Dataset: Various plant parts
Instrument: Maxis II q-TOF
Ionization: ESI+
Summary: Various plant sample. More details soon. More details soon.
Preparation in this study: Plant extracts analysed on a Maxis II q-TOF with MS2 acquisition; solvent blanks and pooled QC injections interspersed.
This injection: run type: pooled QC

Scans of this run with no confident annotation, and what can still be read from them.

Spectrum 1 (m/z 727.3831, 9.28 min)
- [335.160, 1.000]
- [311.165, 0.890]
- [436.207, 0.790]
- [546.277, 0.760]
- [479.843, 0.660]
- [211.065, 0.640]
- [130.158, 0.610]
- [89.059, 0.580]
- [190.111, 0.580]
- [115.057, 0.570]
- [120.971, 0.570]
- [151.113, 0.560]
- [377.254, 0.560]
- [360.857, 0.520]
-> Tentative composition C39H55N2O11+. Another ion of the same compound would help confirm this. Confidence 0.85.
Peaks: m/z 130.158 C8H20N+; m/z 151.113 C10H15O+; m/z 311.165 C20H23O3+

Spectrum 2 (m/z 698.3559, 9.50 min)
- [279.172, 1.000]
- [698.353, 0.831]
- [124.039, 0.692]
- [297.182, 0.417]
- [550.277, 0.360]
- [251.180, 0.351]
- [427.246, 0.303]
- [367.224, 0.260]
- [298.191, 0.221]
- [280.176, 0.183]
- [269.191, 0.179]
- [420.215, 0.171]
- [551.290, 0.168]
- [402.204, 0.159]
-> Likely formula C38H51NO11 ([M+H]+, ion C38H52NO11+). Confidence 0.84.
Peaks: m/z 124.039 C6H6NO2+; m/z 251.180 C19H23+; m/z 269.191 C19H25O+; m/z 279.172 C20H23O+; m/z 297.182 C20H25O2+; m/z 367.224 C24H31O3+; m/z 402.204 C26H28NO3+; m/z 420.215 C26H30NO4+; m/z 427.246 C26H35O5+; m/z 550.277 C32H40NO7+ (C6H12O4 lost); m/z 551.290 C29H43O10+ (C9H9NO lost); m/z 698.353 C38H52NO11+ precursor

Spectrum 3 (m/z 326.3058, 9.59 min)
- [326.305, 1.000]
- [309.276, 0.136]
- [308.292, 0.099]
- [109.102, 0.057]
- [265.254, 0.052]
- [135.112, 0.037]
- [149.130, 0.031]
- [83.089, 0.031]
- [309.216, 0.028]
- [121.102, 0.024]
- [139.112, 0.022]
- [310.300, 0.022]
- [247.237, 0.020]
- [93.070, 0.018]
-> Tentatively the lipid NAE 18:1 (C20H39NO2, [M+H]+). Confidence 0.51.
Peaks: m/z 93.070 C7H9+; m/z 109.102 C8H13+; m/z 121.102 C9H13+; m/z 139.112 C9H15O+ (C11H25NO lost); m/z 265.254 C18H33O+ (C2H7NO lost); m/z 308.292 C20H38NO+ (H2O lost); m/z 309.276 C20H37O2+ (NH3 lost); m/z 326.305 C20H40NO2+ precursor

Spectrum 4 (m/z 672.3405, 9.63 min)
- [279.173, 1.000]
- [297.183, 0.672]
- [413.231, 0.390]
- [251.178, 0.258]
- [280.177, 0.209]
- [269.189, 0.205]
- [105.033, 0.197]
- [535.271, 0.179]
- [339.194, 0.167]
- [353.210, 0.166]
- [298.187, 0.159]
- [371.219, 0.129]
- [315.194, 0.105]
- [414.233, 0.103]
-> Likely formula C36H46O11 ([M+NH4]+, ion C36H50NO11+). Confidence 0.86.
Structure candidates for C36H46O11 [M+NH4]+, most likely first: 0.12 Euphorbiaproliferin I, CCC(=O)OC1C(C)CC2(OC(C)=O)C1C(OC(C)=O)C13COC(C)(C2OC(=O)c2ccccc2)C1C1C(CC3OC(C)=O)C1(C)C; 0.88 none of these
Peaks: m/z 105.033 C7H5O+; m/z 251.178 C19H23+; m/z 269.189 C19H25O+; m/z 279.173 C20H23O+; m/z 297.183 C20H25O2+; m/z 315.194 C20H27O3+; m/z 339.194 C22H27O3+; m/z 353.210 C23H29O3+; m/z 371.219 C23H31O4+; m/z 413.231 C25H33O5+; m/z 535.271 C32H39O7+ (C4H11NO4 lost)

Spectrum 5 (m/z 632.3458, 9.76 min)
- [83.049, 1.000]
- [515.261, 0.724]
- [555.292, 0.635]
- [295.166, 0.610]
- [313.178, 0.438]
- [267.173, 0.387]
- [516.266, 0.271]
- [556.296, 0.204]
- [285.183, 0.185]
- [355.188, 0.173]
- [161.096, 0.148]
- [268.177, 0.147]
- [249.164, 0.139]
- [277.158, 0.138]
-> Tentatively CC=C(C)C(=O)OC1C(C)C(=O)C23CC(C)C(OC(C)=O)C2(C=C(C)C(OC(C)=O)C(OC(=O)C(C)=CC)C2C1C2(C)C)O3 or a related isomer (C34H46O10, [M+NH4]+). Class: Prenol lipids. Confidence 0.51.
Peaks: m/z 83.049 C5H7O+; m/z 161.096 C11H13O+; m/z 249.164 C19H21+; m/z 267.173 C19H23O+; m/z 277.158 C20H21O+; m/z 285.183 C19H25O2+; m/z 295.166 C20H23O2+; m/z 313.178 C20H25O3+; m/z 355.188 C22H27O4+; m/z 515.261 C29H39O8+ (C5H11NO2 lost); m/z 555.292 C32H43O8+ (C2H7NO2 lost)

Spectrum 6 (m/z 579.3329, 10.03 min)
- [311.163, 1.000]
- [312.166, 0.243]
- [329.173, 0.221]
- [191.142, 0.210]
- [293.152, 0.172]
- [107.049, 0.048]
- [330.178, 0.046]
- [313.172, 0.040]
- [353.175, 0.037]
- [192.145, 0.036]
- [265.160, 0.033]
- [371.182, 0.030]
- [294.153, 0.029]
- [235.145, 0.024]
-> Tentative composition C35H47O7+. Another ion of the same compound would help confirm this. Confidence 0.58.
Peaks: m/z 107.049 C7H7O+; m/z 191.142 C13H19O+; m/z 293.152 C20H21O2+; m/z 311.163 C20H23O3+; m/z 329.173 C20H25O4+

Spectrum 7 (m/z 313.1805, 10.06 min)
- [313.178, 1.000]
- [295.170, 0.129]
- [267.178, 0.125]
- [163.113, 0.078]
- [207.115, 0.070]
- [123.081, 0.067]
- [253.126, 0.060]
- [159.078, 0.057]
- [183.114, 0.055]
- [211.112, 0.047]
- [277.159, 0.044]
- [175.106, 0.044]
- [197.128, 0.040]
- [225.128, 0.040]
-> Likely formula C20H24O3 ([M+H]+, ion C20H25O3+). Confidence 0.72.
Peaks: m/z 123.081 C8H11O+ (C12H14O2 lost); m/z 163.113 C11H15O+ (C9H10O2 lost); m/z 207.115 C16H15+ (C4H10O3 lost); m/z 211.112 C15H15O+ (C5H10O2 lost); m/z 225.128 C16H17O+ (C4H8O2 lost); m/z 277.159 C20H21O+ (2 H2O lost); m/z 295.170 C20H23O2+ (H2O lost); m/z 313.178 C20H25O3+ precursor

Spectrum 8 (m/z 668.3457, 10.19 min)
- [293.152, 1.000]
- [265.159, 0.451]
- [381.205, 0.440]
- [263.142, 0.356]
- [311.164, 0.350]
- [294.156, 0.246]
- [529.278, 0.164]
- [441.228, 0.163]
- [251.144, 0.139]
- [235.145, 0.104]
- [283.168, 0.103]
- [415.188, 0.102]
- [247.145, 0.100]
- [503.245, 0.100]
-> Likely formula C37H46O10 ([M+NH4]+, ion C37H50NO10+). Class: Prenol lipids. Confidence 0.87.
Peaks: m/z 247.145 C19H19+; m/z 251.144 C18H19O+; m/z 263.142 C19H19O+; m/z 265.159 C19H21O+; m/z 283.168 C19H23O2+; m/z 293.152 C20H21O2+; m/z 311.164 C20H23O3+; m/z 381.205 C24H29O4+; m/z 415.188 C27H27O4+; m/z 441.228 C26H33O6+; m/z 503.245 C31H35O6+ (C6H15NO4 lost); m/z 529.278 C30H41O8+ (C7H9NO2 lost)

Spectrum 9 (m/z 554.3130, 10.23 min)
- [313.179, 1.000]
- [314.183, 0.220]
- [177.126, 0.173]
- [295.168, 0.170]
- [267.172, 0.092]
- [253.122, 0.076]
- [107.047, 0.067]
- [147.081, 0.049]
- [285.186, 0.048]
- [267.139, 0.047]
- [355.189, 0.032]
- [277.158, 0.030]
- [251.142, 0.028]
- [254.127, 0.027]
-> Likely formula C32H40O7 ([M+NH4]+, ion C32H44NO7+). Confidence 0.76.
Peaks: m/z 107.047 C7H7O+; m/z 147.081 C10H11O+; m/z 177.126 C12H17O+; m/z 253.122 C17H17O2+; m/z 267.139 C18H19O2+; m/z 267.172 C19H23O+; m/z 285.186 C19H25O2+; m/z 295.168 C20H23O2+; m/z 313.179 C20H25O3+

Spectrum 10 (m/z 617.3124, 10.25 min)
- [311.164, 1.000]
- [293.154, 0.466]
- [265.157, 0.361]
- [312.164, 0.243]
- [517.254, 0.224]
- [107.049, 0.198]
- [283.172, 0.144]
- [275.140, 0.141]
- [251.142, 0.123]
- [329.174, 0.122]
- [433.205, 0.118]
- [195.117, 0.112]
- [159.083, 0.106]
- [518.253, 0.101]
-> Likely formula C35H46O8 ([M+Na]+, ion C35H46NaO8+). Another ion of the same compound would help confirm this. Confidence 0.86.
Peaks: m/z 107.049 C7H7O+; m/z 195.117 C15H15+; m/z 283.172 C12H27O7+; m/z 433.205 C27H29O5+ (C8H17NaO3 lost)

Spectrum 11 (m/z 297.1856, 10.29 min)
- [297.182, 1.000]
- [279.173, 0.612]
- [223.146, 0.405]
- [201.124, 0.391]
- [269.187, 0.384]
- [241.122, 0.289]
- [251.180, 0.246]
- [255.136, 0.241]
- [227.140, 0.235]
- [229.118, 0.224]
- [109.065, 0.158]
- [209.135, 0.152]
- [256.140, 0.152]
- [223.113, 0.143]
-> Tentative composition C20H25O2+. Confidence 0.82.
Structure candidates for C20H24O2 [M+H]+, most likely first: 0.15 Jatropholone A, C=C1CCC2C(c3c(C)c(O)c4c(c31)C(=O)C(C)C4)C2(C)C; 0.85 none of these
Peaks: m/z 109.065 C7H9O+ (C13H16O lost); m/z 223.113 C16H15O+ (C4H10O lost); m/z 223.146 C17H19+ (C3H6O2 lost); m/z 227.140 C16H19O+ (C4H6O lost); m/z 241.122 C16H17O2+ (C4H8 lost); m/z 251.180 C19H23+ (CH2O2 lost); m/z 255.136 C17H19O2+ (C3H6 lost); m/z 269.187 C19H25O+ (CO lost); m/z 279.173 C20H23O+ (H2O lost); m/z 297.182 C20H25O2+ precursor

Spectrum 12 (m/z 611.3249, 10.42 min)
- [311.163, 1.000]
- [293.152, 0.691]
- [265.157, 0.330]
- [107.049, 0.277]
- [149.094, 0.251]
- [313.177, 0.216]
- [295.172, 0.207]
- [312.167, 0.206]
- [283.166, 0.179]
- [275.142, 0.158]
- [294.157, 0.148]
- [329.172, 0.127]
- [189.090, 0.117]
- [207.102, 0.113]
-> Likely formula C35H46O9 ([M+H]+, ion C35H47O9+). Class: Prenol lipids. Confidence 0.86.
Peaks: m/z 107.049 C7H7O+; m/z 149.094 C10H13O+; m/z 189.090 C12H13O2+; m/z 207.102 C12H15O3+; m/z 265.157 C19H21O+; m/z 275.142 C20H19O+; m/z 283.166 C19H23O2+; m/z 293.152 C20H21O2+; m/z 295.172 C13H27O7+; m/z 311.163 C20H23O3+; m/z 313.177 C20H25O3+; m/z 329.172 C20H25O4+

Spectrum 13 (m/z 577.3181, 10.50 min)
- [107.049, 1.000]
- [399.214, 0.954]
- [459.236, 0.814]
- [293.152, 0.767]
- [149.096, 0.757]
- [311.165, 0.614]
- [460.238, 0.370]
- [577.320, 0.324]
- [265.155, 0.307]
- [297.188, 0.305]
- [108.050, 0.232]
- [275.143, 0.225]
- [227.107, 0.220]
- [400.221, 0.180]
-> Tentative formulas, best first: C35H45O7+ (score 0.23, explains 93%).

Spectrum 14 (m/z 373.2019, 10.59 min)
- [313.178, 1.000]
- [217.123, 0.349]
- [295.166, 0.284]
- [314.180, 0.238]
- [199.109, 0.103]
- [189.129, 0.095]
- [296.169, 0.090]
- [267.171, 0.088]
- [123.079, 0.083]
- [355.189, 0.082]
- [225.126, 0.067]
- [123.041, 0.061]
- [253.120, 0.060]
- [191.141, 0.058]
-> Likely formula C22H28O5 ([M+H]+, ion C22H29O5+). Confidence 0.82.
Peaks: m/z 123.079 C8H11O+; m/z 189.129 C13H17O+ (C9H12O4 lost); m/z 191.141 C13H19O+ (C9H10O4 lost); m/z 199.109 C14H15O+ (C8H14O4 lost); m/z 217.123 C14H17O2+ (C8H12O3 lost); m/z 225.126 C16H17O+ (C6H12O4 lost); m/z 253.120 C17H17O2+ (C5H12O3 lost); m/z 267.171 C19H23O+ (C3H6O4 lost); m/z 295.166 C20H23O2+ (C2H6O3 lost); m/z 313.178 C20H25O3+ (C2H4O2 lost); m/z 355.189 C22H27O4+ (H2O lost)

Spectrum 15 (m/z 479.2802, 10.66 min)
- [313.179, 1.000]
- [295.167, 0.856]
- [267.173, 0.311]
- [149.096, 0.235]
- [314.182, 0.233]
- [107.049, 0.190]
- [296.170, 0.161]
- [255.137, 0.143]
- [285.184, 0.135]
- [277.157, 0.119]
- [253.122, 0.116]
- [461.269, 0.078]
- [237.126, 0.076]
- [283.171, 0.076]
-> Likely formula C30H38O5 ([M+H]+, ion C30H39O5+). Class: Prenol lipids. Confidence 0.78.
Peaks: m/z 107.049 C7H7O+; m/z 149.096 C10H13O+; m/z 237.126 C17H17O+; m/z 253.122 C17H17O2+; m/z 255.137 C17H19O2+; m/z 267.173 C19H23O+; m/z 277.157 C20H21O+; m/z 283.171 C19H23O2+ (C11H16O3 lost); m/z 285.184 C19H25O2+ (C11H14O3 lost); m/z 295.167 C20H23O2+ (C10H16O3 lost); m/z 313.179 C20H25O3+ (C10H14O2 lost); m/z 461.269 C30H37O4+ (H2O lost)

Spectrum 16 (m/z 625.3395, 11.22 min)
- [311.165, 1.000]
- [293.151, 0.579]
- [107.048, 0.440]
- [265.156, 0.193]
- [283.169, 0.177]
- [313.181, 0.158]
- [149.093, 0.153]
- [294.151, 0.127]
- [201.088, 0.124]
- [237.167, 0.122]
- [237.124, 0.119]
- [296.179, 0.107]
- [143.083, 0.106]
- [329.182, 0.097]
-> Likely formula C36H48O9 ([M+H]+, ion C36H49O9+). Confidence 0.72.
Peaks: m/z 107.048 C7H7O+; m/z 237.124 C17H17O+; m/z 237.167 C11H25O5+; m/z 265.156 C19H21O+; m/z 283.169 C19H23O2+; m/z 293.151 C20H21O2+; m/z 311.165 C20H23O3+; m/z 313.181 C20H25O3+; m/z 329.182 C13H29O9+

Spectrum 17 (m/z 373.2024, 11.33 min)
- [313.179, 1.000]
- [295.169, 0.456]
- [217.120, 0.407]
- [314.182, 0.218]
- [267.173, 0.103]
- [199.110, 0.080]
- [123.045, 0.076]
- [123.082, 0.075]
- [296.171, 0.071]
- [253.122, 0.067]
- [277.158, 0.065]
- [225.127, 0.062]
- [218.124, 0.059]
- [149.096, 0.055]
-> Likely formula C22H28O5 ([M+H]+, ion C22H29O5+). Confidence 0.83.
Peaks: m/z 123.045 C7H7O2+; m/z 123.082 C8H11O+; m/z 149.096 C10H13O+; m/z 199.110 C14H15O+ (C8H14O4 lost); m/z 217.120 C14H17O2+ (C8H12O3 lost); m/z 225.127 C16H17O+ (C6H12O4 lost); m/z 253.122 C17H17O2+ (C5H12O3 lost); m/z 267.173 C19H23O+ (C3H6O4 lost); m/z 277.158 C20H21O+ (C2H8O4 lost); m/z 295.169 C20H23O2+ (C2H6O3 lost); m/z 313.179 C20H25O3+ (C2H4O2 lost)

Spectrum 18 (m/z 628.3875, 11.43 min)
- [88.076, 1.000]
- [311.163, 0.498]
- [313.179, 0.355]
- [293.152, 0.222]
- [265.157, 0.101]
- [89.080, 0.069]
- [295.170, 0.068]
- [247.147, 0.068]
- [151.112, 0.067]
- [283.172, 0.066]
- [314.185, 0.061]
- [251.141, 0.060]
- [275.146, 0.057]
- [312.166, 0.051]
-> Tentative formulas, best first: C36H54NO8+ (score 0.17, explains 90%). Fragments with one fitting formula: 88.076 C4H10NO+.

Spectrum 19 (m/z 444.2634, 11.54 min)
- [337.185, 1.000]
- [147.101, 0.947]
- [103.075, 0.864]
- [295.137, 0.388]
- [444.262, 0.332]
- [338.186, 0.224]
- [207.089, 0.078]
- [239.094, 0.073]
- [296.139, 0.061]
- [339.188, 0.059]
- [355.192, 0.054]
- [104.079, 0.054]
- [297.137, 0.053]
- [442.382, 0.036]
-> Tentative formulas, best first: C28H34N3O2+ (score 0.30, explains 83%).

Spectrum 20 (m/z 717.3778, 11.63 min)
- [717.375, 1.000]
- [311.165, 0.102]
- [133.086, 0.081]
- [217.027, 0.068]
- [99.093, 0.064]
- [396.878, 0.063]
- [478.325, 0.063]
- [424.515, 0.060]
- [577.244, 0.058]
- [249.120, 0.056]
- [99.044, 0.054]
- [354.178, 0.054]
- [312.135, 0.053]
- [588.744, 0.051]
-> Tentative composition C41H53N2O9+. Another ion of the same compound would help confirm this. Confidence 0.75.
Peaks: m/z 99.044 C5H7O2+; m/z 99.093 C5H11N2+; m/z 311.165 C20H23O3+; m/z 577.244 C33H37O9+ (C8H16N2 lost); m/z 717.375 C41H53N2O9+ precursor

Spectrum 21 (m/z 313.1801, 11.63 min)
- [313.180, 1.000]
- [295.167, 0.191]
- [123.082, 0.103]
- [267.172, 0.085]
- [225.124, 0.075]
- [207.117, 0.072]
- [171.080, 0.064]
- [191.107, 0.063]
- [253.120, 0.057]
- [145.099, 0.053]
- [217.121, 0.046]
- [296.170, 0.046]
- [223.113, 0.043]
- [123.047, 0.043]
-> Composition C20H25O3+; not identified further. A better scan would help confirm this. Confidence 0.96.
Peaks: m/z 123.082 C8H11O+ (C12H14O2 lost); m/z 145.099 C11H13+ (C9H12O3 lost); m/z 171.080 C12H11O+ (C8H14O2 lost); m/z 191.107 C12H15O2+ (C8H10O lost); m/z 207.117 C16H15+ (C4H10O3 lost); m/z 217.121 C14H17O2+ (C6H8O lost); m/z 223.113 C16H15O+ (C4H10O2 lost); m/z 225.124 C16H17O+ (C4H8O2 lost); m/z 253.120 C17H17O2+ (C3H8O lost); m/z 267.172 C19H23O+ (CH2O2 lost); m/z 295.167 C20H23O2+ (H2O lost); m/z 313.180 C20H25O3+ precursor

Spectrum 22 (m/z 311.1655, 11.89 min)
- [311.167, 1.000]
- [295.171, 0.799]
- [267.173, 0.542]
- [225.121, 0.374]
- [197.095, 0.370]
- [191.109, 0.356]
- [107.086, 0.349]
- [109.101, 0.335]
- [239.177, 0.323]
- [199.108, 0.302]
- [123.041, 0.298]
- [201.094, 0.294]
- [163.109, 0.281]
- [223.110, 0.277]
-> Tentative composition C20H23O3+.

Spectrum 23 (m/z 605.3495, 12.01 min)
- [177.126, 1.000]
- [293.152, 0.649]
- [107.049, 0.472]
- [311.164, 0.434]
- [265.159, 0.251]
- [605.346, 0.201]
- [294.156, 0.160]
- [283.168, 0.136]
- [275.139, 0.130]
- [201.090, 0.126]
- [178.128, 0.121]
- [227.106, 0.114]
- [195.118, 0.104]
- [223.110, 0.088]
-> Tentative composition C37H49O7+. Confidence 0.64.
Peaks: m/z 107.049 C7H7O+; m/z 177.126 C12H17O+; m/z 195.118 C15H15+; m/z 201.090 C13H13O2+; m/z 223.110 C16H15O+; m/z 227.106 C15H15O2+; m/z 265.159 C19H21O+; m/z 275.139 C20H19O+; m/z 283.168 C19H23O2+; m/z 293.152 C20H21O2+; m/z 311.164 C20H23O3+; m/z 605.346 C37H49O7+ precursor

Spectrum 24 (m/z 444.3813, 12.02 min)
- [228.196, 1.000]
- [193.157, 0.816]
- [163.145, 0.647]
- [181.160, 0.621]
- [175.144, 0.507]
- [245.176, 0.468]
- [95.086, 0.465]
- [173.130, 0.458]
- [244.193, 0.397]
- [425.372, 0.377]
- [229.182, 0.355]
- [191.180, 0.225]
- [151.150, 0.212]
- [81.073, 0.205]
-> Tentative composition C29H50NO2+. A better scan would help confirm this. Confidence 0.89.
Peaks: m/z 95.086 C7H11+; m/z 173.130 C13H17+; m/z 181.160 C12H21O+; m/z 191.180 C14H23+; m/z 193.157 C13H21O+; m/z 228.196 C13H26NO2+

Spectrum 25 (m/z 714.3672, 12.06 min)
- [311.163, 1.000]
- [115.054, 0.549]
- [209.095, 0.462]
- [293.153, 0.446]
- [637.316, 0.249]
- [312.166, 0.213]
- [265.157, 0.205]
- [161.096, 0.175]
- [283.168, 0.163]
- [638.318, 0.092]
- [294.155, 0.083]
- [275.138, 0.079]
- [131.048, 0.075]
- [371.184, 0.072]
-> Likely formula C42H48O9 ([M+NH4]+, ion C42H52NO9+). Confidence 0.84.
Peaks: m/z 115.054 C9H7+; m/z 131.048 C9H7O+; m/z 161.096 C11H13O+; m/z 209.095 C15H13O+; m/z 265.157 C19H21O+; m/z 283.168 C19H23O2+; m/z 293.153 C20H21O2+; m/z 311.163 C20H23O3+; m/z 371.184 C22H27O5+; m/z 637.316 C40H45O7+ (C2H7NO2 lost)

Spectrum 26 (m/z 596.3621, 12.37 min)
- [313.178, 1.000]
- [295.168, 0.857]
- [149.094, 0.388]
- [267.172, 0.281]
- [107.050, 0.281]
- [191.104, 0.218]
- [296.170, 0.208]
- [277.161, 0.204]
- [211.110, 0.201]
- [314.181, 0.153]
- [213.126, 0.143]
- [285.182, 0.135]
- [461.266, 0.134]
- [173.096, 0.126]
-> Tentative composition C35H50NO7+. Confidence 0.75.
Peaks: m/z 107.050 C7H7O+; m/z 149.094 C10H13O+; m/z 173.096 C12H13O+; m/z 191.104 C12H15O2+; m/z 211.110 C15H15O+; m/z 213.126 C15H17O+; m/z 267.172 C19H23O+; m/z 285.182 C19H25O2+; m/z 295.168 C20H23O2+; m/z 313.178 C20H25O3+; m/z 461.266 C30H37O4+ (C5H13NO3 lost)

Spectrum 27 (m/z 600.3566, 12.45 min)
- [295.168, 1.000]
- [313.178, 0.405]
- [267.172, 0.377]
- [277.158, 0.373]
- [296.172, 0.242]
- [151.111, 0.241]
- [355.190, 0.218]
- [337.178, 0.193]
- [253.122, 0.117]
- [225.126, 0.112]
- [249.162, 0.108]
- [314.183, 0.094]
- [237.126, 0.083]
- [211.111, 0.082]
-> Likely formula C34H46O8 ([M+NH4]+, ion C34H50NO8+). Class: Prenol lipids. A better scan would help confirm this. Confidence 0.90.
Peaks: m/z 151.111 C10H15O+; m/z 211.111 C15H15O+; m/z 225.126 C16H17O+; m/z 237.126 C17H17O+; m/z 249.162 C19H21+; m/z 253.122 C17H17O2+; m/z 267.172 C19H23O+; m/z 277.158 C20H21O+; m/z 295.168 C20H23O2+; m/z 313.178 C20H25O3+; m/z 337.178 C22H25O3+; m/z 355.190 C22H27O4+

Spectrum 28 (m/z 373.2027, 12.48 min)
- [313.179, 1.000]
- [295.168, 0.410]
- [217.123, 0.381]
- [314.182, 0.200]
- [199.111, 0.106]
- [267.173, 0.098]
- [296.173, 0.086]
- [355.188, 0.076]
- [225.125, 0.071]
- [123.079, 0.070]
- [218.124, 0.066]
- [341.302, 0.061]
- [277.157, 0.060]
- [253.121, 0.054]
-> Likely formula C22H28O5 ([M+H]+, ion C22H29O5+). Confidence 0.83.
Peaks: m/z 123.079 C8H11O+; m/z 199.111 C14H15O+ (C8H14O4 lost); m/z 217.123 C14H17O2+ (C8H12O3 lost); m/z 225.125 C16H17O+ (C6H12O4 lost); m/z 253.121 C17H17O2+ (C5H12O3 lost); m/z 267.173 C19H23O+ (C3H6O4 lost); m/z 277.157 C20H21O+ (C2H8O4 lost); m/z 295.168 C20H23O2+ (C2H6O3 lost); m/z 313.179 C20H25O3+ (C2H4O2 lost); m/z 355.188 C22H27O4+ (H2O lost)

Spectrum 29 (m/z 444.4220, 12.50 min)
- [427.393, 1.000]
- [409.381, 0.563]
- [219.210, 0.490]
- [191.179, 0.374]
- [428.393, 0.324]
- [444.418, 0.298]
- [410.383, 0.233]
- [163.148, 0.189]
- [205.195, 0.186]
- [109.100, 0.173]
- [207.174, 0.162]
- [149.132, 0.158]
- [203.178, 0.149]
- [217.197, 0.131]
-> Tentative composition C30H54NO+. Another ion of the same compound would help confirm this. Confidence 0.51.
Peaks: m/z 109.100 C8H13+; m/z 149.132 C11H17+; m/z 163.148 C12H19+; m/z 191.179 C14H23+; m/z 203.178 C15H23+; m/z 205.195 C15H25+; m/z 207.174 C14H23O+; m/z 217.197 C16H25+; m/z 219.210 C16H27+; m/z 409.381 C30H49+ (H2O + NH3 lost); m/z 427.393 C30H51O+ (NH3 lost); m/z 444.418 C30H54NO+ precursor
